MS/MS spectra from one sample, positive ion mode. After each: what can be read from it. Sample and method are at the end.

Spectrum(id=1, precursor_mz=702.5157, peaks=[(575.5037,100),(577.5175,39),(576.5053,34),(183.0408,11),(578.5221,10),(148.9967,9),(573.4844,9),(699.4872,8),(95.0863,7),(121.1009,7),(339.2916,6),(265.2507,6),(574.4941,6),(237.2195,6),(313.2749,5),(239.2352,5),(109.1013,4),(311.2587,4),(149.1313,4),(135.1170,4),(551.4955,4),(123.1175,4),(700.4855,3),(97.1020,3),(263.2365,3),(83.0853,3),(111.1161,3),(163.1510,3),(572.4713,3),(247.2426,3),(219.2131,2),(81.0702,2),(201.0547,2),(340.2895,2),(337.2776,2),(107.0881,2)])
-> Tentatively CCCCCC=CCC=CCCCCCCCC(=O)OCC(COP(=O)(O)OCC)OC(=O)CCCCCCCCCCCCCCC or a related isomer (C39H73O8P, [M+H]+). Likely class: Glycerophospholipids. What was isolated is the M+1 isotope of that ion. It comes off at 623 s.

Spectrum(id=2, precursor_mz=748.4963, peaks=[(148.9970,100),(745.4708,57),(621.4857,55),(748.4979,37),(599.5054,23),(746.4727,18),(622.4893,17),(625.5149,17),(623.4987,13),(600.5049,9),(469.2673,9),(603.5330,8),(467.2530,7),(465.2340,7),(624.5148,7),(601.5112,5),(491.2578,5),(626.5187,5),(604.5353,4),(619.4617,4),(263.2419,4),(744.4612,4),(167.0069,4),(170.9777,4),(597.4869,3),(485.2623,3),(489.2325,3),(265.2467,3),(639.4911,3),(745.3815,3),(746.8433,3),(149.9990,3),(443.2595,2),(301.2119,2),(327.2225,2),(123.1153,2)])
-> Tentative composition C41H73NaO8P+. What was isolated is the M+1 isotope of that ion. It comes off at 783 s.

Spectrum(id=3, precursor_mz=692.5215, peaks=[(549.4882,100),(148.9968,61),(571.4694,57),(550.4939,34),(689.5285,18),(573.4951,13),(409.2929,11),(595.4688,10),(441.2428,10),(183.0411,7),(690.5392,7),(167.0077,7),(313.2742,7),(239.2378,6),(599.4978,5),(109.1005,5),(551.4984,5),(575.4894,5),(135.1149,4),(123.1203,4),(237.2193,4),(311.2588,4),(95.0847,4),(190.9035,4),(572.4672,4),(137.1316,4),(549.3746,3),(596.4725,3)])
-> Tentative composition C37H75NO8P+. It comes off at 619 s.

Spectrum(id=4, precursor_mz=751.5261, peaks=[(148.9973,100,"C2H7NaO4P+"),(748.4954,49),(751.5228,47,"precursor"),(749.5097,35),(625.5151,32),(623.4982,27),(622.4877,24),(603.5342,20),(600.5017,16),(226.9516,14),(626.5222,12,"C39H71NaO4+•"),(216.9237,12),(601.5129,9),(624.5098,9),(469.2669,8,"C23H43NaO6P+"),(604.5456,8),(184.0733,8),(167.0087,7,"C2H9NaO5P+"),(150.0006,6),(621.4836,5),(627.5267,5),(605.5495,4),(602.5161,4),(470.2769,4),(467.2493,4),(218.9254,3)])
-> Likely formula C41H77O8P ([M+Na]+, ion C41H77NaO8P+). Likely class: Glycerophospholipids. It comes off at 788 s.
Candidates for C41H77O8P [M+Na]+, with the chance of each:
- CCCCCCCCC=CCCCCCCCC(=O)OCC(COP(=O)(O)OCC)OC(=O)CCCCCCCC=CCCCCCCCC: 0.30
- CCCCCCCCC=CCCCCCCCC(=O)OCC(COP(=O)(OC)OC)OC(=O)CCCCCCCC=CCCCCCCCC: 0.07
- none of these: 0.63

Spectrum(id=5, precursor_mz=697.4777, peaks=[(148.9973,100,"C2H7NaO4P+"),(697.4774,62,"precursor"),(571.4714,51,"C35H64NaO4+ (loss of C2H7O4P)"),(575.5041,43),(549.4875,28),(572.4719,20),(550.4883,16),(573.4872,12,"C35H66NaO4+ (loss of C2H5O4P)"),(441.2395,9,"C21H39NaO6P+"),(576.5102,8),(599.5045,8),(239.2366,7,"C16H31O+"),(237.2208,6,"C16H29O+"),(183.0421,6),(589.4781,5,"C35H66NaO5+ (loss of C2H5O3P)"),(167.0070,5,"C2H9NaO5P+"),(443.2538,5,"C21H41NaO6P+"),(109.1018,5,"C8H13+"),(551.4946,5),(123.1164,4,"C9H15+"),(135.1163,4,"C10H15+"),(95.0848,4),(574.4841,4),(311.2607,3),(121.0993,3),(265.2520,3),(339.2880,3),(600.5054,3),(261.2214,3),(137.1328,3),(577.5104,3),(219.2109,2),(461.2644,2),(337.2704,2),(107.0858,2),(155.0094,2)])
-> Likely formula C37H71O8P ([M+Na]+, ion C37H71NaO8P+). Likely class: Glycerophospholipids. It comes off at 614 s.
Candidates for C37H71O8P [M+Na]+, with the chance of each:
- CCCCCCC=CCCCCCCCC(=O)OC(COC(=O)CCCCCCCCCCCCCCC)COP(=O)(O)OCC: 0.30
- CCCCCCCCC=CCCCCCCCC(=O)OC(COC(=O)CCCCCCCCCCCCC)COP(=O)(O)OCC: 0.05
- CCCCC=CCCCCCCCC(=O)OC(COC(=O)CCCCCCCCCCCCCCCCC)COP(=O)(O)OCC: 0.03
- none of these: 0.62

Spectrum(id=6, precursor_mz=675.4923, peaks=[(549.4878,100,"C35H65O4+ (loss of C2H7O4P)"),(550.4908,41),(575.5020,13,"C37H67O4+ (loss of H5O4P)"),(183.0421,10,"C5H12O5P+"),(239.2392,8),(551.4944,7),(237.2198,7),(95.0863,7,"C7H11+"),(313.2712,7),(576.5067,6),(109.1007,5,"C8H13+"),(547.4670,5),(311.2549,5),(137.1339,5),(123.1177,4,"C9H15+"),(81.0695,4),(97.1016,3),(219.2097,3),(135.1153,3),(577.5152,3),(121.0993,3),(263.2383,3),(421.2694,2),(314.2742,2),(574.4825,2),(125.1292,2),(96.0895,2),(83.0857,2),(155.0110,2)])
-> Tentatively CCCCCCCCCC=CCCCCCCCC(=O)OC(COC(=O)CCCCCCCCCCCC)COP(=O)(O)OCC or a related isomer (C37H71O8P, [M+H]+). Likely class: Glycerophospholipids. It comes off at 640 s.
Candidates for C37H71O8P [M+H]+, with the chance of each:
- CCCCCCC=CCCCCCCCC(=O)OC(COC(=O)CCCCCCCCCCCCCCC)COP(=O)(O)OCC: 0.30
- CCCCCCCCCC=CCCCCCCCC(=O)OC(COC(=O)CCCCCCCCCCCC)COP(=O)(O)OCC: 0.05
- none of these: 0.65

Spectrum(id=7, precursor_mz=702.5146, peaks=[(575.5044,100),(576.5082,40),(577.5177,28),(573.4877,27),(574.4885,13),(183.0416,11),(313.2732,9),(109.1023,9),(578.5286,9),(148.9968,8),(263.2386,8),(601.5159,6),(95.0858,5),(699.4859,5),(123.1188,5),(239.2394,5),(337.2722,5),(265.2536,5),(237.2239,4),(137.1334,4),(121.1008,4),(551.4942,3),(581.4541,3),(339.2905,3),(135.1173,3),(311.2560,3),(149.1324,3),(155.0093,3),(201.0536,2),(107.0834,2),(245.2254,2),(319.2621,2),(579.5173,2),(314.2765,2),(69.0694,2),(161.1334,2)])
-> Tentatively CCCCCC=CCC=CCCCCCCCC(=O)OCC(COP(=O)(O)OCC)OC(=O)CCCCCCCCCCCCCCC or a related isomer (C39H73O8P, [M+H]+). Likely class: Glycerophospholipids. What was isolated is the M+1 isotope of that ion. It comes off at 652 s.

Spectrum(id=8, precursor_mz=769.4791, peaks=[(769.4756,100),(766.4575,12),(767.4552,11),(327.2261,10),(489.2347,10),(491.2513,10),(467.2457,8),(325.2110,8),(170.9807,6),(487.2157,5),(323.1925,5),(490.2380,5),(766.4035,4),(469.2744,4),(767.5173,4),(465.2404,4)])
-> Tentative composition C43H71NaO8P+. This ion alone may not settle the call. It comes off at 779 s.

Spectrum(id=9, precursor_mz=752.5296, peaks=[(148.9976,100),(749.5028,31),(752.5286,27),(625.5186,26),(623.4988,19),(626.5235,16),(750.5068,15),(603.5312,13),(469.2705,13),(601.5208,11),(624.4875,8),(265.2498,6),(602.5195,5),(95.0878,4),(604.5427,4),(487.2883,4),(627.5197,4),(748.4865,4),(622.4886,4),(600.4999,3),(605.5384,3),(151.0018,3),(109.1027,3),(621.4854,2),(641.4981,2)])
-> Tentatively CCCCCC=CCC=CCCCCCCCC(=O)OC(COC(=O)CCCCCCCCCCCCCCCCC)COP(=O)(O)OCC or a related isomer (C41H77O8P, [M+Na]+). What was isolated is the M+1 isotope of that ion. It comes off at 730 s.

Spectrum(id=10, precursor_mz=742.5407, peaks=[(148.9973,100),(621.4872,85,"C34H70O7P+ (loss of C7H7NO)"),(599.5038,84,"C39H67O4+ (loss of C2H10NO4P)"),(600.5047,27),(467.2538,18),(601.5162,13),(619.4638,10),(337.2741,8,"C21H37O3+"),(622.4874,8),(263.2401,7),(575.5019,7,"C37H67O4+ (loss of C4H10NO4P)"),(639.4979,5),(183.0410,5,"C5H12O5P+"),(167.0066,5),(170.9797,5),(597.4827,5),(489.2378,5),(573.4904,4),(465.2341,4),(603.5249,4),(109.1030,4),(602.5266,4),(325.2099,4),(620.4652,4),(621.4061,3),(95.0876,3),(135.1171,3),(301.2144,3),(133.1021,3),(485.2675,3),(463.2214,3),(574.4877,3),(147.1179,3),(599.4077,3),(163.1492,2),(468.2644,2)])
-> Composition C41H77NO8P+; not identified further. It comes off at 665 s.
Candidates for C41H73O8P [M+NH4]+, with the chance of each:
- CCCCCC=CCC=CCCCCCCCC(=O)OCC(COP(=O)(O)OCC)OC(=O)CCCCCCCC=CCC=CCCCCC: 0.30
- CCCC=CCC=CCCCCCCCC(=O)OCC(COP(=O)(O)OCC)OC(=O)CCCCCCCCCC=CCC=CCCCCC: 0.03
- none of these: 0.67

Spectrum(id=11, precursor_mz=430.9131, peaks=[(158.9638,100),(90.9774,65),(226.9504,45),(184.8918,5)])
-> Likely salt cluster ion: C6H6O12Na7+. It comes off at 790 s.

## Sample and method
Source given for the study: food metagenome
Mass spectrometer: maXis
Material: raspberry
Method: dilution 1x
Title: GFOP - subsets - Qemistree
